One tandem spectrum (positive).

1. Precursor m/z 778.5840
778.5846[100]
184.0515[2] <C12H8O2+•>
775.5738[1]
414.2941[1]
496.3256[1]
350.2966[1] <C26H38+•>
776.5811[1]
Interpretation: Best ion formula, uncertain: C43H81NNaO9+. Another ion of the same compound would help confirm this. Eluted at 593 s.

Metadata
Sample origin: Sarcophyton glaucum
MS platform: maXis
Preparation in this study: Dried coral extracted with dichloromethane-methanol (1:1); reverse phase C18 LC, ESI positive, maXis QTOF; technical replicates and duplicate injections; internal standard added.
Latitude and longitude as deposited: 7.21 N, 134.38 E
Extract: dichloromethane-methanol (1:1)
Setting: Neco Channel
Method: C18 reverse phase, ESI positive, maXis
Strain: S. glaucum clade F
Material: soft coral crude extract
Study: Sarcophyton coral samples from Palau
